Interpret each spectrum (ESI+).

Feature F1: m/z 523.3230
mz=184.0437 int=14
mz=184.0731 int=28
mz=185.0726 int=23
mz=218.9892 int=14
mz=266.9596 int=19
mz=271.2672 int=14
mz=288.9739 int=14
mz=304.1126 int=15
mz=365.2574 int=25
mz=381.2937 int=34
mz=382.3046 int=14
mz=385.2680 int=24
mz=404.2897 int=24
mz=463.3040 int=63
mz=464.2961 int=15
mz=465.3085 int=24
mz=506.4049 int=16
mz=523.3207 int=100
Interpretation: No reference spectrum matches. No confident formula. Precursor loses C2H4O2 to 463.3040, C2H8NO4P to 382.3046. Retention 10.1 min.

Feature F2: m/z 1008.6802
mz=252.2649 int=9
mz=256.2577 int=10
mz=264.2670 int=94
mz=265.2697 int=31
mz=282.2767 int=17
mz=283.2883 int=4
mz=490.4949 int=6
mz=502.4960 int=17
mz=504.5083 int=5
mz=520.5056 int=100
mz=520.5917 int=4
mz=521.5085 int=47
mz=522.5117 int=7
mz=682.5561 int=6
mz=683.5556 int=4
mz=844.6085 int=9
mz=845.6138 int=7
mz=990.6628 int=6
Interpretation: Ion formula C52H98NO17+; adduct and structure open. Some main peaks are unassigned, so the spectrum may be mixed. Retention 10.3 min.

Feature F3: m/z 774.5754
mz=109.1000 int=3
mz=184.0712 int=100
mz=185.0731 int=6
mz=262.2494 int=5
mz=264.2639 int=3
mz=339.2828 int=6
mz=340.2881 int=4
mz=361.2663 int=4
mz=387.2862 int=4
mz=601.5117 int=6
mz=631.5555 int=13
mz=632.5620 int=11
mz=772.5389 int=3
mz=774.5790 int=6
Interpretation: Tentatively the lipid PC O-38:6 (C46H82NO7P, [M+H-H2O]+). Retention 10.9 min.

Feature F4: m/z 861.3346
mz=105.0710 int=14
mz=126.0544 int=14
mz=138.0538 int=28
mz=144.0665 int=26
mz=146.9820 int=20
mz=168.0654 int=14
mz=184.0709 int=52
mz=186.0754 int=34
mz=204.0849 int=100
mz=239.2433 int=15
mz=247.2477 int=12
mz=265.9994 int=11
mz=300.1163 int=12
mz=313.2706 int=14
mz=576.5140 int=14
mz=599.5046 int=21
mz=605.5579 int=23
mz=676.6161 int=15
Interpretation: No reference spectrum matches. No confident formula. Small ions: 168.0654 C8H10NO3+. Retention 11.2 min.

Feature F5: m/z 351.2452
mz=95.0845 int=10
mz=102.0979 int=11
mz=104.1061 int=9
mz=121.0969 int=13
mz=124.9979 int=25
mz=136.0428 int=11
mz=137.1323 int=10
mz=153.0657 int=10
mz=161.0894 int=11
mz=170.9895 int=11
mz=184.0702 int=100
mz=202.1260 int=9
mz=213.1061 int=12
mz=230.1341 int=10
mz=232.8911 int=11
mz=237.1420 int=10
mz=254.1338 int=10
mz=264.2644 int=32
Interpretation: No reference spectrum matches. No confident formula. Small ions: 137.1323 C10H17+, 104.1061 C5H14NO+, 95.0845 C7H11+. Retention 11.3 min.

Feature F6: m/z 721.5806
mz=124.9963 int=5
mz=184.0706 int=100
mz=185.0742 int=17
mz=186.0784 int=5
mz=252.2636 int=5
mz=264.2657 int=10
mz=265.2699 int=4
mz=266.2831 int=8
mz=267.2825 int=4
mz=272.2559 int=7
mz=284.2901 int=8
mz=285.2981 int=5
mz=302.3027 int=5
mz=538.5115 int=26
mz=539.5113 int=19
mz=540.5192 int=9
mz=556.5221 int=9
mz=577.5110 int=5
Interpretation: Ion formula probably C39H82N2O7P+. Retention 11.3 min.

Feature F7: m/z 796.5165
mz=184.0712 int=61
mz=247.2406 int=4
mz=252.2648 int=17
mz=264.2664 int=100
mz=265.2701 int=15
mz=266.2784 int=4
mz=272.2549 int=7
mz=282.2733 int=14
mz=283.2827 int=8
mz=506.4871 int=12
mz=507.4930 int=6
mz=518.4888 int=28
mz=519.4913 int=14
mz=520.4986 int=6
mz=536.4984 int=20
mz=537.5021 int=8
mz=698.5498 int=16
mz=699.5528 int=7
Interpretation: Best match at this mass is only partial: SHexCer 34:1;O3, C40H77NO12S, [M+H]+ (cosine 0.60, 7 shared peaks). No confident formula. Retention 11.3 min.

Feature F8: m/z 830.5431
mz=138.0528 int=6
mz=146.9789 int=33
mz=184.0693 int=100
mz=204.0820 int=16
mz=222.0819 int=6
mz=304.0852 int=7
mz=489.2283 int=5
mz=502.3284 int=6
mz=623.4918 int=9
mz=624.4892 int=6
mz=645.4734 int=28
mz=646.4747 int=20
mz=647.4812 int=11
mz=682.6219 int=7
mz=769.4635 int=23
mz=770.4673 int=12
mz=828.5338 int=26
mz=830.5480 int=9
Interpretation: Ion formula probably C46H80NNaO8P+. What was isolated is the M+2 isotope of that ion. Retention 11.6 min.

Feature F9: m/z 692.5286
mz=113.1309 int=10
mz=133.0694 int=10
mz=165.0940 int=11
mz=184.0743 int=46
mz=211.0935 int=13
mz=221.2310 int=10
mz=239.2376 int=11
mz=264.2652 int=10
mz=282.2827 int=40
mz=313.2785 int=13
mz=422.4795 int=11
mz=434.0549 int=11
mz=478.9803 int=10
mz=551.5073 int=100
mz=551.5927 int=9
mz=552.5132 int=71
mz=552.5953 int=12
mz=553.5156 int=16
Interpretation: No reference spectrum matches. No confident formula. Precursor loses C2H8NO4P to 551.5073. Small ions: 113.1309 C8H17+. Retention 12.5 min.

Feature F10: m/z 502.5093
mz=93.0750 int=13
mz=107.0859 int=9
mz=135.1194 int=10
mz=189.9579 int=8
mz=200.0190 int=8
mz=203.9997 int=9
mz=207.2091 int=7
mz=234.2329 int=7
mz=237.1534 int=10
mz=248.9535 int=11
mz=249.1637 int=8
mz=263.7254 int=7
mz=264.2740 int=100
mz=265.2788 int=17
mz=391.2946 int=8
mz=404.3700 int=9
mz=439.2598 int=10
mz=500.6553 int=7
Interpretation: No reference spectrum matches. No confident formula. Small ions: 107.0859 C8H11+. Retention 12.8 min.

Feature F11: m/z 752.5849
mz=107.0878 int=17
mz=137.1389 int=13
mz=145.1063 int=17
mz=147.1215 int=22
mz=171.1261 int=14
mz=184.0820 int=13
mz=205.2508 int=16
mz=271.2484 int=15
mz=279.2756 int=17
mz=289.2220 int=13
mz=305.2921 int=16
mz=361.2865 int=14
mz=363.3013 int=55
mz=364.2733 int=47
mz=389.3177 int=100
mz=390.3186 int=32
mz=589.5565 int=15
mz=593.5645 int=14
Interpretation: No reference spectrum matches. No confident formula. Retention 12.8 min.

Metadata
Organism: Homo sapiens
MS platform: maXis
Material: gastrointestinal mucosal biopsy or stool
Method: organic extract, maXis
Dataset: Human dataset
Tags: Human, Gastrointestinal tract
Accession: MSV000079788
